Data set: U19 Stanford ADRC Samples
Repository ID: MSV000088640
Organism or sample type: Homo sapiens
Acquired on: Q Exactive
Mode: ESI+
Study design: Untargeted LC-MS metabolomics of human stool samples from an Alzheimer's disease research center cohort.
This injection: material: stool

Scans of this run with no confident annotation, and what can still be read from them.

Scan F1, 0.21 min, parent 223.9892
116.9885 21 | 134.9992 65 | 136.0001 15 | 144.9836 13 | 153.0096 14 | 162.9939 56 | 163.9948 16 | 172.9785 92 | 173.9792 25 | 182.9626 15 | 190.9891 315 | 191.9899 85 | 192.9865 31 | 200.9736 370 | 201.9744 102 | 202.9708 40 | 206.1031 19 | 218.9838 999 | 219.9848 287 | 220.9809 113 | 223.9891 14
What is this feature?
Reads as metal adduct ion. (p = 0.58)

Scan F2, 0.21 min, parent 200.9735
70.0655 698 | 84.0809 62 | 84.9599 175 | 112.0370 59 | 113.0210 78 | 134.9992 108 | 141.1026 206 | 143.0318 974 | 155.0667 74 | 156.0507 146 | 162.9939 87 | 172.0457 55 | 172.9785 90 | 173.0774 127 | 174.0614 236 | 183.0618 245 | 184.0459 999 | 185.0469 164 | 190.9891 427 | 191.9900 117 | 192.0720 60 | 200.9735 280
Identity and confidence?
Formula: undetermined. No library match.

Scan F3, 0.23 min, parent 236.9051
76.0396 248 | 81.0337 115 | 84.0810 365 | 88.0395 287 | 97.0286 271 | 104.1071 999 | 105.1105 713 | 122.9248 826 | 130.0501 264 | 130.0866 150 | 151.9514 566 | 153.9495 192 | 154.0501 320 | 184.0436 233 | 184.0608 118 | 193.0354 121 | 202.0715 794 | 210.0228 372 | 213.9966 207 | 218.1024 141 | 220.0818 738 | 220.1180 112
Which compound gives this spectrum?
Formula: undetermined. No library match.

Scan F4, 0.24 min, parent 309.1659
81.0337 103 C5H5O+ | 84.0446 79 C4H6NO+ | 84.0809 492 C5H10N+ | 97.0285 137 C5H5O2+ | 128.0709 398 C6H10NO2+ loss of C6H15NO5 | 130.0502 144 C5H8NO3+ loss of C7H17NO4 | 130.0866 265 C6H12NO2+ loss of C6H13NO5 | 147.1131 96 C6H15N2O2+ loss of C6H10O5 | 148.0607 142 C5H10NO4+ loss of C7H15NO3 | 160.0605 73 C6H10NO4+ loss of C6H15NO3 | 174.8962 340 | 196.8784 67 | 208.0609 109 | 212.8521 999 | 225.1236 388 C11H17N2O3+ loss of CH8O4 | 226.0712 268 | 246.0974 70 C10H16NO6+ loss of C2H9NO | 273.1447 194 C12H21N2O5+ loss of 2 H2O | 274.0923 198 | 291.1553 132 C12H23N2O6+ loss of H2O | 292.1029 390 | 309.1658 209 C12H25N2O7+ (precursor)
What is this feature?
Ion C12H25N2O7+, likely [M+H]+ of C12H24N2O7; structure open. (p = 0.94).
Possible structures for C12H24N2O7 [M+H]+ (probability): 35% fructosyl-lysine, NC(CCCCNCC(=O)C(O)C(O)C(O)CO)C(=O)O; 8% NC(CCCCNCC1(O)OCC(O)C(O)C1O)C(=O)O; 5% NCCCCC(NCC(=O)C(O)C(O)C(O)CO)C(=O)O; 5% e-Fructoselysine, NC(CCCCNCC1(O)OC(CO)C(O)C1O)C(=O)O; 4% NCCCCC(NCC1(O)OC(CO)C(O)C1O)C(=O)O; 43% none of these

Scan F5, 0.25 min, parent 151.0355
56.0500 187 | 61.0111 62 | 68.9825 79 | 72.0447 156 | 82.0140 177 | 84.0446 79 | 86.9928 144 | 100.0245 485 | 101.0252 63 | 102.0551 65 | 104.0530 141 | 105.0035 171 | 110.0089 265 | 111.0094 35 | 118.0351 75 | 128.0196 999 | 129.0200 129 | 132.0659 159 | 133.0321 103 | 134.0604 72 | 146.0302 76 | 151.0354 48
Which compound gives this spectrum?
Likely magnesium adduct ion: MgC5H7N2O2+. A better scan would help confirm this. (p = 0.77)

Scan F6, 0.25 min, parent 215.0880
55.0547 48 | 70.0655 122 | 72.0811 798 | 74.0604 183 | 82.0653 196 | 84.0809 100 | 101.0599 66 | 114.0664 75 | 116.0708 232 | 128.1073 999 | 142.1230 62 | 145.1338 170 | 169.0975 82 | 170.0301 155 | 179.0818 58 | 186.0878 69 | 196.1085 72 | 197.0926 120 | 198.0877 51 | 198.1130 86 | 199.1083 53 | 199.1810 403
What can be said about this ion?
Neutral losses: C2H7N to 170.0301. Low-mass fragments fit 114.0664 C4H8N3O+, 101.0599 C5H9O2+. Formula: undetermined. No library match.

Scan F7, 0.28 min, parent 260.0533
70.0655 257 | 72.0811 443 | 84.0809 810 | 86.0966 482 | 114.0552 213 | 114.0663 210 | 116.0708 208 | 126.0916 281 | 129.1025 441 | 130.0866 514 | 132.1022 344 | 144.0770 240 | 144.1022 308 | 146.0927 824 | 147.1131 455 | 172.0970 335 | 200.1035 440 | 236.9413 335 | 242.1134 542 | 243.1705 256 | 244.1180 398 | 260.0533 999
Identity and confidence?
Best ion formula, uncertain: C6H15NO8P+. A better scan would help confirm this.

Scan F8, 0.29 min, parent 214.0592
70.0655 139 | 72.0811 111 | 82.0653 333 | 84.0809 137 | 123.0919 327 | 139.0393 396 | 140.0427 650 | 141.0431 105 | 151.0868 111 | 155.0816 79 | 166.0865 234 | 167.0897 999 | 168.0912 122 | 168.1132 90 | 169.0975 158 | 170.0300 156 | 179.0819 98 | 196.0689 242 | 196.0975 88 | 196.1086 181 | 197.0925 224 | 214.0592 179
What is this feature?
Best ion formula, uncertain: C6H13KN3O3+. A better scan would help confirm this.
